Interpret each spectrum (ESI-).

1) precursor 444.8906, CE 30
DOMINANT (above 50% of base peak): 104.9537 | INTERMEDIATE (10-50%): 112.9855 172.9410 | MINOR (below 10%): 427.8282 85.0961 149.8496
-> Reads as inorganic or metal-containing ion. Estimated probability 0.80. It comes off at 7.6 min.

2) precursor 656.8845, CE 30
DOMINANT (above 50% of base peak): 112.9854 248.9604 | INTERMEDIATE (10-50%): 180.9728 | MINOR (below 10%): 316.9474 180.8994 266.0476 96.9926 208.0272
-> Reads as inorganic or metal-containing ion. Estimated probability 0.80. It comes off at 7.5 min.

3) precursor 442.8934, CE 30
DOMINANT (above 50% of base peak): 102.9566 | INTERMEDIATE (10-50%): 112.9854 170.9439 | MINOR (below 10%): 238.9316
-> Reads as inorganic or metal-containing ion. Estimated probability 0.80. It comes off at 7.5 min.

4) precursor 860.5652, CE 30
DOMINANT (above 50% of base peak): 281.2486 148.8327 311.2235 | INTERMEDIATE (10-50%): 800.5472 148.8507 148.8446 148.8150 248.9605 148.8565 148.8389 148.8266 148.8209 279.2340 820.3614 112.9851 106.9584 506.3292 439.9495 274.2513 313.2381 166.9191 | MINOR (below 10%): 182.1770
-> Probably PC 36:3;O2, C44H82NO10P, as [M+HCOO]-. Some main peaks are unassigned, so the spectrum may be mixed. It comes off at 7.5 min.

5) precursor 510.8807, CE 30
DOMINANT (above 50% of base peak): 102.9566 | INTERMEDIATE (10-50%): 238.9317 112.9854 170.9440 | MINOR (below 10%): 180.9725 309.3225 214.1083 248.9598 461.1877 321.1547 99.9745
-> Reads as inorganic or metal-containing ion. Estimated probability 0.80. It comes off at 7.5 min.

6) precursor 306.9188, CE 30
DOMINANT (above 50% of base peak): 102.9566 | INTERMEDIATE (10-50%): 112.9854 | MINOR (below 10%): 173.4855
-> Reads as salt cluster ion (C4H4O8ClNa4-). This scan alone may not settle the call. Estimated probability 0.95. It comes off at 7.6 min.

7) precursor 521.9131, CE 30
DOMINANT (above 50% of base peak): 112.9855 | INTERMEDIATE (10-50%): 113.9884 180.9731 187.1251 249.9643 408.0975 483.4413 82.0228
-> Reads as inorganic or metal-containing ion. Estimated probability 0.80. It comes off at 7.6 min.

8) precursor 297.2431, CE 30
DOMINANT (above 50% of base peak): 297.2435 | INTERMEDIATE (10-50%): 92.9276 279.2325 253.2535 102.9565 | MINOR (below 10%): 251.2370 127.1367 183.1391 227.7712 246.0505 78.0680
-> Ion formula probably C18H33O3-. It comes off at 7.5 min.

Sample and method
Organism or sample type: Helicoverpa armigera
Instrument: Thermo Fusion Tribrid Orbitrap
Study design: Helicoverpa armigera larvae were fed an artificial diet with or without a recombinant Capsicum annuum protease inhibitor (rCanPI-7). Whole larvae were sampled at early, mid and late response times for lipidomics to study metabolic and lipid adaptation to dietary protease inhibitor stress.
Sample metadata: method: negative mode; medium: artificial diet; treatment: artificial diet (control); time: early response (0.5-6 h); material: whole larvae
Dataset: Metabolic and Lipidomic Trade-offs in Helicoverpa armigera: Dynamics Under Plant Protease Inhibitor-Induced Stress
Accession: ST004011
